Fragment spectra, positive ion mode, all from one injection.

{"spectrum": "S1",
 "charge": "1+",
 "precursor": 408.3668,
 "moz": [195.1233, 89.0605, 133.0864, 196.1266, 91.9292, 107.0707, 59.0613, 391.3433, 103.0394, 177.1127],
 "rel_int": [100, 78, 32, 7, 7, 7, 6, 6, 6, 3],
 "assignment": ["C8H19O5+", "", "", "", "", "C4H11O3+", "", "C22H47O5+", "C4H7O3+", ""]}
Result: Tentatively 2-[2-[2-(2-tetradecoxyethoxy)ethoxy]ethoxy]ethanol, CCCCCCCCCCCCCCOCCOCCOCCOCCO or a related isomer (C22H46O5, [M+NH4]+). Likely class: Organooxygen compounds. Retention time: 5.1 min.
Structure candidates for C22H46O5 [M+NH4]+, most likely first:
  2-[2-[2-(2-tetradecoxyethoxy)ethoxy]ethoxy]ethanol, CCCCCCCCCCCCCCOCCOCCOCCOCCO: 62%
  something else: 38%

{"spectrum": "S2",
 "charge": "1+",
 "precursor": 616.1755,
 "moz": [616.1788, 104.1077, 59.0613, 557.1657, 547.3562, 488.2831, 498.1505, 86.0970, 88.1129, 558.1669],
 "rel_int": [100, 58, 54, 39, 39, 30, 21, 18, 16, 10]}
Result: Low-mass fragments fit 104.1077 C5H14NO+, 88.1129 C5H14N+, 86.0970 C5H12N+, 59.0613 C2H7N2+. Formula: undetermined. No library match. Retention time: 5.1 min.

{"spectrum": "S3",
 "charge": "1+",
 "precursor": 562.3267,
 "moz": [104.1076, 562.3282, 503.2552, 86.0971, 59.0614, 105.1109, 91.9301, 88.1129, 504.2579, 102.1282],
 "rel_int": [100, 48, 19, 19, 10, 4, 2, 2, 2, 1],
 "assignment": ["C5H14NO+", "precursor", "C23H45KO7P+", "C5H12N+", "", "", "", "", "", ""]}
Result: Tentatively the lipid LPC 18:0 (C26H54NO7P, [M+K]+). Retention time: 5.0 min.

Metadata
Sample origin: Homo sapiens
Mass spectrometer: Q-Exactive
Preparation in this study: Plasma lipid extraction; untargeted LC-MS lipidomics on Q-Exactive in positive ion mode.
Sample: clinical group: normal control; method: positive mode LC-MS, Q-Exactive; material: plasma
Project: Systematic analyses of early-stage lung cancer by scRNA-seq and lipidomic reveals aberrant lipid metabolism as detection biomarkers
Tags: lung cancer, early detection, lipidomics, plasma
